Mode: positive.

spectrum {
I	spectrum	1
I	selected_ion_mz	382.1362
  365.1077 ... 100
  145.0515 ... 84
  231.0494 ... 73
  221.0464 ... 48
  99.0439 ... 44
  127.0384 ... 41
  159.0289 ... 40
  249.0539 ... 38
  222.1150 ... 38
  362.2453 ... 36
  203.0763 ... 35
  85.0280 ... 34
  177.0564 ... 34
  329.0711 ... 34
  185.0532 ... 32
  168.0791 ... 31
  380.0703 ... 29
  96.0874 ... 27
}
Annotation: Mass differences fit NH3 to 365.1077. Tentative formulas, best first: C18H21N3NaO5+ (score 0.13, explains 78%). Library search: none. It comes off at 1.3 min.

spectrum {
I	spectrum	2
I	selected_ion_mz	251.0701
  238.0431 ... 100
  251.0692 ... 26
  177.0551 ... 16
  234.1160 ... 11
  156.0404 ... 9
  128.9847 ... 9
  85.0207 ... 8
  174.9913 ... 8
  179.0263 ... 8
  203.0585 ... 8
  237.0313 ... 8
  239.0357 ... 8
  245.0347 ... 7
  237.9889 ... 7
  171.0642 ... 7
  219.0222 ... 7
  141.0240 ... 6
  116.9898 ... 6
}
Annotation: Ion formula probably C14H12NaO3+. Another ion of the same compound would help confirm this. Much of the strong signal is not assigned to this ion. It comes off at 1.4 min.

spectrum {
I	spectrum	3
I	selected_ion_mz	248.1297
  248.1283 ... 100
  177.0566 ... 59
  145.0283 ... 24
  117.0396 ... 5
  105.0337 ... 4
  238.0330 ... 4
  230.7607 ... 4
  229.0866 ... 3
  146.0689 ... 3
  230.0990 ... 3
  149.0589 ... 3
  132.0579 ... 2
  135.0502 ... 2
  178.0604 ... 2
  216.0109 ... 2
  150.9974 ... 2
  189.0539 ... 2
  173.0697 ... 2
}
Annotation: Ion formula probably C14H18NO3+. This scan alone may not settle the call. It comes off at 1.5 min.

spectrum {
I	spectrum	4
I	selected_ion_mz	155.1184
  155.1192 ... 100 = C8H15N2O+ (precursor)
  128.1067 ... 64 = C7H14NO+
  142.9830 ... 8
  131.9758 ... 7
  132.0007 ... 5
  132.9621 ... 4
  133.0313 ... 4
}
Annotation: Ion formula probably C8H15N2O+. Estimated probability 0.60. It comes off at 1.7 min.
Candidates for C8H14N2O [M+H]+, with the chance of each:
- 2-methyl-2-morpholin-4-ylpropanenitrile, CC(C)(C#N)N1CCOCC1, p=0.11
- other, p=0.89

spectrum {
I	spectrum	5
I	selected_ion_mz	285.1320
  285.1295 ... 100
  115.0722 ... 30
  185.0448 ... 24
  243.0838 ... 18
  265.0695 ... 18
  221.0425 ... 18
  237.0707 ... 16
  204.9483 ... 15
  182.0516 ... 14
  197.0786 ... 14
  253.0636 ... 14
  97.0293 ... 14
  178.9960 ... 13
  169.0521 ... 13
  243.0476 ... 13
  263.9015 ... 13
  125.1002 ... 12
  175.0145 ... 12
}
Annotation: Mass differences fit C3H6 to 243.0838. By mass alone: 97.0293 C5H5O2+. Formula: undetermined. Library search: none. It comes off at 2.3 min.

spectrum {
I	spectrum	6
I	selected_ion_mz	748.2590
  209.0815 ... 100 = C11H13O4+
  417.1559 ... 61 = C22H25O8+
  191.0701 ... 47 = C11H11O3+
  181.0501 ... 32 = C9H9O4+
  385.1333 ... 13 = C14H25O12+
  210.0868 ... 12
  167.0724 ... 10
  192.0712 ... 7
  418.1671 ... 7
  325.0993 ... 7
  207.0675 ... 7
  663.2152 ... 6 = C28H39O18+
  177.0613 ... 6
  182.0906 ... 6
  155.0821 ... 6
  269.0904 ... 5
  348.0840 ... 5
  419.1638 ... 5
}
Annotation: Ion formula probably C32H46NO19+. This scan alone may not settle the call. Estimated probability 0.68. It comes off at 3.1 min.

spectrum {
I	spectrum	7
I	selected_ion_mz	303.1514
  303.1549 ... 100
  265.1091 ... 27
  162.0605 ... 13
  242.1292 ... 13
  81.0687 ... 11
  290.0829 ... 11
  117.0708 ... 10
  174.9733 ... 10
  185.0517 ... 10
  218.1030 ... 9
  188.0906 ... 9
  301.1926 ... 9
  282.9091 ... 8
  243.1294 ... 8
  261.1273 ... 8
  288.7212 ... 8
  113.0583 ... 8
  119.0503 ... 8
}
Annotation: Mass differences fit C2H4O2 to 243.1294. By mass alone: 117.0708 C9H9+. Formula: undetermined. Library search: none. It comes off at 3.7 min.

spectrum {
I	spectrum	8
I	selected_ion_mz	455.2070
  455.2057 ... 100 = C26H31O7+ (precursor)
  409.2024 ... 65 = C25H29O5+
  391.1926 ... 15 = C25H27O4+
  161.0616 ... 13
  410.2025 ... 10
  411.2116 ... 10
  419.1843 ... 9 = C26H27O5+
  181.1015 ... 6 = C14H13+
  185.0972 ... 5 = C13H13O+
  341.1713 ... 5 = C21H25O4+
  189.0519 ... 5
  397.1701 ... 5
  349.1871 ... 5
  149.0592 ... 5 = C9H9O2+
  437.1896 ... 5
  253.1242 ... 4 = C17H17O2+
  423.1367 ... 4
  148.0916 ... 4
}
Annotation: Ion formula probably C26H31O7+. Estimated probability 0.82. It comes off at 3.7 min.

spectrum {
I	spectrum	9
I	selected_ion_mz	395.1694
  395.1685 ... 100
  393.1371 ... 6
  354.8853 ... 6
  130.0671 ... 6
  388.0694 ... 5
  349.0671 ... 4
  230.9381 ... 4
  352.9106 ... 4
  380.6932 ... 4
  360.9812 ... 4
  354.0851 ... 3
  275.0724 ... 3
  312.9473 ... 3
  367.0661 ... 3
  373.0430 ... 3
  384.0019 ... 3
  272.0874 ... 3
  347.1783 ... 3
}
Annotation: Ion formula probably C18H28NaO8+. Another ion of the same compound would help confirm this. It comes off at 5.2 min.

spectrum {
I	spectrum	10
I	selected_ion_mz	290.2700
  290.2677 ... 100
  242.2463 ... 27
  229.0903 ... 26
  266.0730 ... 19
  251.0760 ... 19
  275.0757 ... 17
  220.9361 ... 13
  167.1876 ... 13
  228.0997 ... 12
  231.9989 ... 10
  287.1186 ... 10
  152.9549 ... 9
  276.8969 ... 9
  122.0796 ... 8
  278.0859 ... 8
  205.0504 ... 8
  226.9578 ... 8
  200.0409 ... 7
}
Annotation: By mass alone: 122.0796 C4H12NO3+. Formula: undetermined. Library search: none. It comes off at 5.4 min.

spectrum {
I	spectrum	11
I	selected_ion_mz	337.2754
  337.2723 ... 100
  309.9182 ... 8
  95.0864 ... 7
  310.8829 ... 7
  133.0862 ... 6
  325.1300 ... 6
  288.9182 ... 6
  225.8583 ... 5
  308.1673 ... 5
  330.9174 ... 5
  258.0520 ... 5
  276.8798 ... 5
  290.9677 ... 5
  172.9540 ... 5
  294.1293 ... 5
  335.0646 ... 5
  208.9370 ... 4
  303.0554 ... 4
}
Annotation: Ion formula probably C21H37O3+. Possibly formed in the source. It comes off at 8.1 min.

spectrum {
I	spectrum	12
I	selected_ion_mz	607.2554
  607.2587 ... 100 = C35H35N4O6+ (precursor)
  547.2376 ... 11 = C33H31N4O4+
  519.2365 ... 9 = C32H31N4O3+
  579.2617 ... 8 = C34H35N4O5+
  445.2032 ... 6 = C29H25N4O+
  475.2127 ... 5 = C30H27N4O2+
  446.2133 ... 5 = C31H28NO2+
  520.2410 ... 5
  447.2219 ... 5
  474.2107 ... 5
  580.2667 ... 4
  448.2149 ... 4
  432.2024 ... 3
  461.1928 ... 3
  459.1819 ... 3
  433.2051 ... 3
  548.2353 ... 2
  417.2063 ... 2
}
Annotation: Ion formula probably C35H35N4O6+. Estimated probability 0.60. It comes off at 8.8 min.

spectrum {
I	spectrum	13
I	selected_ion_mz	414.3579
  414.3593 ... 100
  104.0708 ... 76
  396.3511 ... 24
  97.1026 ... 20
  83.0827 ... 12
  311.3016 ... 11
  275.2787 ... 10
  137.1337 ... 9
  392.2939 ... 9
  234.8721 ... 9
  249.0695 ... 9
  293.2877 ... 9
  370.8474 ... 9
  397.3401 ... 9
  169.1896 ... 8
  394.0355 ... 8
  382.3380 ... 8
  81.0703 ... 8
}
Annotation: Composition C24H48NO4+; not identified further. It comes off at 9.7 min.

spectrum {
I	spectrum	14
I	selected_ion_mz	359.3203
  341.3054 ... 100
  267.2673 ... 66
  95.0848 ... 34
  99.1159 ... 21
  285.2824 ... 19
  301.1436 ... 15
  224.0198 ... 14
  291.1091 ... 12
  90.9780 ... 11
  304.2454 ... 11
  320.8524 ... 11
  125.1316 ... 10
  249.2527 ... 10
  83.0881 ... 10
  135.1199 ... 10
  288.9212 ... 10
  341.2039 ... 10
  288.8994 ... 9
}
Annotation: By mass alone: 125.1316 C9H17+, 99.1159 C7H15+. Formula: undetermined. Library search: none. It comes off at 10.2 min.

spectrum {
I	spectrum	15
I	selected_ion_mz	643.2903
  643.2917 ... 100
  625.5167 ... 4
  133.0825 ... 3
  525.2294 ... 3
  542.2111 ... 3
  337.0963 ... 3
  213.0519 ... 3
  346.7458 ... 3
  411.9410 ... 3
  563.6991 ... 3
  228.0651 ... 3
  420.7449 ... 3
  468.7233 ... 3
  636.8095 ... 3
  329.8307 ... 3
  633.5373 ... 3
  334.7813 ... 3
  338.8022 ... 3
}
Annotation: Ion formula probably C37H40N4NaO5+. Another ion of the same compound would help confirm this. It comes off at 11.3 min.

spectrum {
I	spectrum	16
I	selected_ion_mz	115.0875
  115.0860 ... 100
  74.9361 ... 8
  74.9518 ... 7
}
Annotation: Composition C5H11N2O+; not identified further. This scan alone may not settle the call. It comes off at 14.5 min.

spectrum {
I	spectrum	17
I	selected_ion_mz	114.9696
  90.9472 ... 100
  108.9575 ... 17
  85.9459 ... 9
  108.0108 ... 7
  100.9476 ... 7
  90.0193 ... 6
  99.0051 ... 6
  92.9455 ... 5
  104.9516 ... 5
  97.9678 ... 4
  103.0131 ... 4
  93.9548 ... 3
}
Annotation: Reads as inorganic or metal-containing ion. Estimated probability 0.80. It comes off at 15.0 min.

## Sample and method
Sample origin: Citrus sinensis
Mass spectrometer: maXis 4G
Preparation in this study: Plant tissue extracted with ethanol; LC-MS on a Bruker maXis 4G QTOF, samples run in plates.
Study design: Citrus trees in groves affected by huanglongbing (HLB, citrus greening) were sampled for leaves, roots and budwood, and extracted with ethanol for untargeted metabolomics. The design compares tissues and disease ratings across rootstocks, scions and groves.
Hlb disease rating: 3
Genotype: rootstock: Swingle
Material: Budwood
Strain: Hamlin
Title: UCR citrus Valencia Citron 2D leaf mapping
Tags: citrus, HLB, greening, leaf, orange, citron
